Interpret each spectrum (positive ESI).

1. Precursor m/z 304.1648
287.1371,0.139 "C16H19N2O3+ (loss of NH3)"
285.0807,0.077
269.2298,0.075
252.1184,0.085
246.9251,0.074
216.0872,0.072
202.1724,0.071
201.1291,0.087 "C14H17O+"
188.0702,0.200 "C11H10NO2+"
178.0721,0.071
177.0576,0.092
174.0500,0.076
171.0603,0.084
170.0596,0.384 "C11H8NO+"
160.0914,0.109
159.0915,1.000 "C10H11N2+"
157.1313,0.096
152.0639,0.071
148.1213,0.070
147.1119,0.082 "C6H15N2O2+"
146.0589,0.103 "C9H8NO+"
144.0806,0.584 "C10H10N+"
143.0714,0.169 "C7H11O3+"
142.0631,0.221
133.0844,0.141
132.0791,0.558 "C9H10N+"
131.0675,0.075
130.0647,0.205 "C9H8N+"
129.1029,0.102 "C6H13N2O+"
122.0761,0.089
120.0834,0.145
115.0553,0.183 "C9H7+"
110.0733,0.089
95.0658,0.070
80.9108,0.075
72.1049,0.070
Annotation: Tentatively tryptophylvaline, CC(C)C(NC(=O)C(N)Cc1c[nH]c2ccccc12)C(=O)O or a related isomer (C16H21N3O3, [M+H]+). Confidence 0.67. tR 174 s.
Candidates for C16H21N3O3 [M+H]+, with the chance of each: tryptophylvaline, CC(C)C(NC(=O)C(N)Cc1c[nH]c2ccccc12)C(=O)O (0.67); not listed (0.33)

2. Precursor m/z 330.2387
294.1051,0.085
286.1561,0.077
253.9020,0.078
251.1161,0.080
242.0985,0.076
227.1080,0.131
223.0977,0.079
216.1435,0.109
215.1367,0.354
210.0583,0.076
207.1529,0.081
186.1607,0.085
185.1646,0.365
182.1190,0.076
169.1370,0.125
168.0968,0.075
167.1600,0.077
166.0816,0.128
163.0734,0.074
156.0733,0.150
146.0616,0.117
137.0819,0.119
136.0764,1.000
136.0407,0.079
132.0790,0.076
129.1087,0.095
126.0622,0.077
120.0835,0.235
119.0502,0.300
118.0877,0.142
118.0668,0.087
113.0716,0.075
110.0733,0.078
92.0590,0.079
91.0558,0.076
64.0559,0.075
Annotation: Low-mass fragments fit 118.0877 C5H12NO2+, 113.0716 C5H9N2O+. Tentative formulas, best first: C16H32N3O4+ 0.11. tR 184 s.

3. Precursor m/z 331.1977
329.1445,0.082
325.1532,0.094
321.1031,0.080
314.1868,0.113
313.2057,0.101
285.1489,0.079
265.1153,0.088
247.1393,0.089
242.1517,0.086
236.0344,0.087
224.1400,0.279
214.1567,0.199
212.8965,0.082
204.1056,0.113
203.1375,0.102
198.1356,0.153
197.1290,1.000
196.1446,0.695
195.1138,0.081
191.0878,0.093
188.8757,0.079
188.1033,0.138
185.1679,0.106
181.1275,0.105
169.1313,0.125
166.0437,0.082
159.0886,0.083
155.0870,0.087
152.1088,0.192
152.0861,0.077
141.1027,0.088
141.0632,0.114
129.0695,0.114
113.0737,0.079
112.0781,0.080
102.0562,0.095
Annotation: Low-mass fragments fit 152.1088 C9H14NO+, 102.0562 C4H8NO2+. tR 40 s.

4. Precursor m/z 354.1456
292.1389,0.119
281.1261,0.390 "C17H17N2O2+ (loss of C2H3NO2)"
279.1716,0.117
279.1180,0.196
275.1191,0.237 "C18H15N2O+ (loss of CH5NO3)"
273.0993,0.132
267.1089,0.273
263.1128,0.267
250.1048,0.189 "C13H16NO4+"
249.1013,0.303 "C16H13N2O+"
225.0887,0.393
207.1112,0.270 "C11H15N2O2+"
207.0790,0.184
206.0822,0.122 "C11H12NO3+"
193.0965,0.523 "C10H13N2O2+"
176.0731,0.113
163.0854,0.368 "C9H11N2O+"
161.0814,0.114 "C7H13O4+"
159.1101,0.299
154.0891,0.175
153.0745,0.194
152.0695,0.750 "C8H10NO2+"
151.0572,0.123
150.0574,0.701
140.0722,0.162 "C7H10NO2+"
137.0821,0.148
136.1384,0.113
136.0776,0.934 "C8H10NO+"
134.0617,0.224 "C8H8NO+"
131.0680,0.197
130.0656,1.000 "C9H8N+"
122.0635,0.207
121.0838,0.142
120.0824,0.262 "C8H10N+"
119.0491,0.142 "C8H7O+"
114.0962,0.150
Annotation: Ion C19H20N3O4+, likely [M+H]+ of C19H19N3O4; structure open. A better scan would help confirm this. Confidence 0.82. tR 190 s.
Candidates for C19H19N3O4 [M+H]+, with the chance of each: Cc1ncc(CO)c(C2NC(C(=O)O)Cc3c2[nH]c2ccccc32)c1O (0.37); Cc1ncc(CO)c(C=NC(Cc2c[nH]c3ccccc23)C(=O)O)c1O (0.07); O=C(O)C1=CC(=CC=NC(Cc2c[nH]c3ccccc23)C(=O)O)CCN1 (0.03); not listed (0.53)

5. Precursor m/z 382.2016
367.1437,0.224
341.2338,0.151
341.1503,0.136
340.0718,0.130
333.8761,0.169
331.2176,0.159
313.2069,0.138
311.1867,0.161 "C17H27O5+ (loss of CHN3O)"
295.2006,0.184 "C16H27N2O3+ (loss of C2HNO3)"
267.1284,0.186
251.1189,0.140 "C16H15N2O+"
249.1244,0.190 "C13H17N2O3+"
248.0727,0.134
236.0435,0.262
235.1424,0.259 "C13H19N2O2+"
232.0629,0.136
229.0447,0.130 "C8H9N2O6+"
227.1107,0.130
226.1265,0.132 "C8H20NO6+"
191.0921,0.130 "C8H15O5+"
182.0800,0.130 "C9H12NO3+"
181.0496,0.130 "C9H9O4+"
180.1190,0.134
180.0163,0.146
174.1399,0.132
173.1292,1.000 "C8H17N2O2+"
165.0560,0.257 "C9H9O3+"
158.0999,0.222
156.0855,0.126
150.0703,0.126
149.0626,0.134
143.0776,0.128
137.0206,0.126 "C2H5N2O5+"
136.0747,0.157 "C8H10NO+"
120.0799,0.320 "C8H10N+"
104.0640,0.130
Annotation: Best ion formula, uncertain: C18H28N3O6+. A better scan would help confirm this. Confidence 0.61. tR 173 s.
Candidates for C18H27N3O6 [M+H]+, with the chance of each: Ser-Leu-Tyr, CC(C)CC(NC(=O)C(N)CO)C(=O)NC(Cc1ccc(O)cc1)C(=O)O (0.11); Ser-Ile-Tyr, CCC(C)C(NC(=O)C(N)CO)C(=O)NC(Cc1ccc(O)cc1)C(=O)O (0.05); Thr-Val-Tyr, CC(C)C(NC(=O)C(N)C(C)O)C(=O)NC(Cc1ccc(O)cc1)C(=O)O (0.05); Val-Thr-Tyr, CC(C)C(N)C(=O)NC(C(=O)NC(Cc1ccc(O)cc1)C(=O)O)C(C)O (0.04); Leu-Ser-Tyr, CC(C)CC(N)C(=O)NC(CO)C(=O)NC(Cc1ccc(O)cc1)C(=O)O (0.03); not listed (0.72)

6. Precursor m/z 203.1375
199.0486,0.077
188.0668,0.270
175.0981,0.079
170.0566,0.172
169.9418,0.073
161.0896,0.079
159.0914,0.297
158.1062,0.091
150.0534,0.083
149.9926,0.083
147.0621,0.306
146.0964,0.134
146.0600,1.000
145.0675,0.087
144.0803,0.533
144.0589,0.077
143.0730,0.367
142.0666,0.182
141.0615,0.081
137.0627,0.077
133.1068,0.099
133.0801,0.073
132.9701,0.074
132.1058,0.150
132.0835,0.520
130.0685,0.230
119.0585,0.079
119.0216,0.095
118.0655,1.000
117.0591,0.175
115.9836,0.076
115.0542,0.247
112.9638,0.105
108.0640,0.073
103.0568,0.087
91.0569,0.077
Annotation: Tentatively Ala-Leu, CC(C)CC(NC(=O)C(C)N)C(=O)O or a related isomer (C9H18N2O3, [M+H]+). Much of the strong signal is not assigned to this ion. tR 70 s.

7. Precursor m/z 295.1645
276.1441,0.053
268.0977,0.084
256.8942,0.062
245.9112,0.053
239.8858,0.062
223.1094,0.057 "C11H15N2O3+ (loss of C4H8O)"
219.1280,0.070
216.9000,0.073
204.1313,0.054
201.0531,0.052
198.0522,0.051
193.0929,0.054
191.0511,0.054
185.0545,0.053 "C7H9N2O4+"
177.0895,0.051 "C11H13O2+"
173.0446,0.058
167.0854,0.076 "C13H11+"
165.0599,0.059
159.0081,0.053
156.8863,0.053
149.9974,0.061
149.0664,0.069
140.9930,0.051 "C4HN2O4+"
137.0801,0.190
136.0761,1.000 "C8H10NO+"
135.0940,0.065
125.0665,0.054
123.0460,0.066
121.0643,0.057 "C8H9O+"
119.0491,0.454 "C8H7O+"
117.9592,0.055
109.0726,0.056
107.0847,0.052 "C8H11+"
107.0600,0.066 "C6H7N2+"
91.0561,0.096 "C7H7+"
58.0503,0.052
Annotation: Ion C15H23N2O4+, likely [M+H]+ of C15H22N2O4; structure open. Confidence 0.90. tR 105 s.

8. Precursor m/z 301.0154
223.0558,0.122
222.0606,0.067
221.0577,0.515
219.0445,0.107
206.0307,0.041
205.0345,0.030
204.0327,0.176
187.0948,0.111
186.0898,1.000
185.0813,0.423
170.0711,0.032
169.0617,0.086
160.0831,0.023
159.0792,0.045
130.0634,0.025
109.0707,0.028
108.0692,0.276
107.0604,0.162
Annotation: Precursor loses SO3 to 221.0577. Tentative formulas, best first: C10H10ClN4O3S+ 0.16. tR 37 s.

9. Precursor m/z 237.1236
233.1118,0.057
223.0410,0.057
219.0440,0.069
209.1515,0.063
193.9300,0.063
192.0992,0.057
192.0661,0.083 "C10H10NO3+ (loss of C2H7N)"
190.9686,0.060
188.9289,0.059
185.0835,0.090
180.0564,0.057
177.1061,0.066
176.0625,0.061
173.0622,0.060
170.0687,0.092
165.1434,0.059
165.0697,0.094
165.0090,0.081
156.0045,0.165
151.9998,0.057
150.9677,0.059
149.1052,0.061
147.0492,0.063
147.0000,0.100
139.0407,0.055 "C7H7O3+ (loss of C5H10N2)"
137.1076,0.058 "C8H13N2+"
127.0773,0.063
121.0850,0.122
120.0820,1.000 "C8H10N+"
118.0650,0.080 "C8H8N+"
109.9649,0.064
107.0615,0.072 "C6H7N2+"
106.0525,0.057
103.0570,0.237
97.0803,0.056
91.0555,0.055 "C7H7+"
Annotation: Ion C12H17N2O3+, likely [M+H]+ of C12H16N2O3; structure open. Confidence 0.78. tR 46 s.

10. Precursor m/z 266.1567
252.9238,0.047
232.1295,0.044
223.1567,0.035
217.0993,0.038
216.8914,0.037
203.8841,0.041
203.1072,0.038
201.0332,0.035
198.1184,0.040
196.9227,0.044
194.9362,0.036
185.8853,0.037
183.0453,0.035
178.9112,0.040
159.9886,0.040
155.0491,0.034
154.0385,0.035
153.0633,0.041
152.9303,0.042
152.0712,0.036
151.0508,0.035
136.0845,0.036
132.1163,0.035
129.0996,0.063
121.0844,0.222
120.0811,1.000 "C8H10N+"
119.0701,0.038
117.0735,0.040
113.9694,0.037
112.9636,0.041
110.0754,0.035
103.0555,0.241 "C8H7+"
97.0391,0.038
93.0666,0.037
91.0535,0.038
72.8800,0.036
Annotation: Ion C18H20NO+, likely [M+H]+ of C18H19NO; structure open. A better scan would help confirm this. Confidence 0.73. tR 101 s.

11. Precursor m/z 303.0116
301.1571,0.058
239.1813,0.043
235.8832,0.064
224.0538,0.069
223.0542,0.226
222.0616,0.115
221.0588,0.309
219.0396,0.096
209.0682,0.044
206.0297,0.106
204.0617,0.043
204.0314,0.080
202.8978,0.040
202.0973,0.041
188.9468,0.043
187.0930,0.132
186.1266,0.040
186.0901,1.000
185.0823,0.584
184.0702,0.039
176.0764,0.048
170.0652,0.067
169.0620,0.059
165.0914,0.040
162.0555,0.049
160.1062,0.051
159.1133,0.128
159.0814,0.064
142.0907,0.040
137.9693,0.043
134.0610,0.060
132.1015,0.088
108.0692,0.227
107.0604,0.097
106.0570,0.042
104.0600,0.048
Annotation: Precursor loses SO3 to 223.0542. Tentative formulas, best first: C12H13Cl2N2OS+ 0.36. tR 60 s.

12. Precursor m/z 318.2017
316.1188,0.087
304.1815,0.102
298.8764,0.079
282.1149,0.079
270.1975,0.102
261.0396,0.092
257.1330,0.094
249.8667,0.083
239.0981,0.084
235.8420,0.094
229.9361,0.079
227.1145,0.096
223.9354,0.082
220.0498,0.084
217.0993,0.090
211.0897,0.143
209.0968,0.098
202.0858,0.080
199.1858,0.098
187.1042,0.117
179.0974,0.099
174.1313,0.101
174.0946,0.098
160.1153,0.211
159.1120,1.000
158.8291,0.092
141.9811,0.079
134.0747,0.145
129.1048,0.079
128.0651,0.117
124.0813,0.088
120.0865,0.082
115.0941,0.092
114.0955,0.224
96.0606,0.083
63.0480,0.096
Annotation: Best ion formula, uncertain: C14H28N3O5+. A better scan would help confirm this. Much of the strong signal is not assigned to this ion. tR 140 s.

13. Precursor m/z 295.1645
295.1602,0.121
276.1252,0.087
251.1565,0.090
241.0537,0.097
237.1013,0.088
218.0668,0.091
217.0887,0.091
209.1255,0.088
208.1235,0.088
206.0712,0.104
197.1272,0.156 "C10H17N2O2+ (loss of C5H6O2)"
195.1096,0.105
192.1128,0.088
182.8973,0.091
182.1052,0.101
182.0810,0.134 "C9H12NO3+"
140.9967,0.094
138.9984,0.085
137.0802,0.145
137.0229,0.097 "C7H5O3+"
136.0756,1.000 "C8H10NO+"
126.0887,0.094
125.0885,0.095
121.0861,0.091
120.0816,0.265 "C8H10N+"
120.0581,0.085
119.0887,0.098
119.0510,0.330 "C8H7O+"
110.0703,0.087
109.1223,0.085
109.0704,0.092
105.0721,0.090
98.9872,0.097
91.0534,0.091 "C7H7+"
90.8972,0.097
50.9787,0.097
Annotation: Tentatively H-Tyr-Leu-OH, CC(C)CC(NC(=O)C(N)Cc1ccc(O)cc1)C(=O)O or a related isomer (C15H22N2O4, [M+H]+). Confidence 0.58. tR 155 s.

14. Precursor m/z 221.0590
221.0581,0.198 "C10H10ClN4+ precursor"
219.0454,0.037
205.2146,0.030
204.1001,0.029
194.9417,0.033
187.0928,0.052
186.0894,0.808
185.8853,0.031
185.7824,0.029
185.0824,1.000 "C10H9N4+ (loss of HCl)"
176.1120,0.033
176.0807,0.034
175.1213,0.030
170.0697,0.099 "C10H8N3+ (loss of H2ClN)"
169.0646,0.079
160.0833,0.068
159.0805,0.098
158.0721,0.034
149.0630,0.030
148.0732,0.065
146.0685,0.042
141.0504,0.028
140.9645,0.029
131.8537,0.028
131.0621,0.051 "C8H7N2+ (loss of C2H3ClN2)"
124.0747,0.051
120.0829,0.057
118.9209,0.035
116.0392,0.028
112.0896,0.031
109.0709,0.038
108.0698,0.718
107.0613,0.364 "C6H7N2+"
103.0575,0.040
95.0890,0.030
74.0949,0.033
Annotation: Ion C10H10ClN4+, likely [M+H]+ of C10H9ClN4; structure open. A better scan would help confirm this. Confidence 0.91. tR 42 s.
Candidates for C10H9ClN4 [M+H]+, with the chance of each: 4-N-(6-chloropyridazin-3-yl)benzene-1,4-diamine, Nc1ccc(Nc2ccc(Cl)nn2)cc1 (0.26); 4-N-(5-chloropyrimidin-2-yl)benzene-1,4-diamine, Nc1ccc(Nc2ncc(Cl)cn2)cc1 (0.04); Nc1ccc(Nc2nccc(Cl)n2)cc1 (in silico) (0.03); not listed (0.67)

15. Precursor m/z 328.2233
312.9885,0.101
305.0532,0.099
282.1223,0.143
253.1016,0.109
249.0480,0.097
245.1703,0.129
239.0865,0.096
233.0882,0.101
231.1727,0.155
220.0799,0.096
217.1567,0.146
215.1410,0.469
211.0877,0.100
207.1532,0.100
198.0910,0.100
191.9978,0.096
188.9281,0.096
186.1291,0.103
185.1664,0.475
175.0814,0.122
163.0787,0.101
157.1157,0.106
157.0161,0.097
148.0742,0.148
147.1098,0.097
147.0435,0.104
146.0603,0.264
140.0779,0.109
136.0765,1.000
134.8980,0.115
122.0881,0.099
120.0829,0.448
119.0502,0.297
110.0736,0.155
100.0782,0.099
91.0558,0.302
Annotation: Tentative formulas, best first: C16H30N3O4+ 0.14. tR 183 s.

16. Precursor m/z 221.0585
221.0545,0.098
204.0374,0.081
194.0353,0.102
188.9276,0.074
187.0886,0.133
186.2243,0.104
186.0885,1.000
185.1203,0.101
185.0824,0.406 "C10H9N4+ (loss of HCl)"
180.0804,0.088
178.0217,0.075
170.0816,0.093
169.0655,0.195
168.0630,0.071
164.9059,0.088
163.0376,0.077
159.0789,0.119
158.0735,0.137
156.8853,0.083
152.0663,0.083
151.0654,0.084
147.0685,0.081
146.0962,0.090
145.0673,0.076
143.0704,0.077
138.0510,0.079
137.0625,0.133
135.0421,0.103
122.0658,0.092
120.0815,0.204 "C8H10N+"
116.0584,0.075
115.9771,0.076
114.0543,0.074
108.0694,0.568
107.0614,0.299 "C6H7N2+"
98.9141,0.093
Annotation: Best ion formula, uncertain: C10H10ClN4+. Confidence 0.66. tR 72 s.

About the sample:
Source: Homo sapiens
Instrument: maXis
Study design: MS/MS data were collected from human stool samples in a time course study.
Material: stool
Method: maXis instrument, MS/MS
Study: Human Stool Study from Human Stool
MassIVE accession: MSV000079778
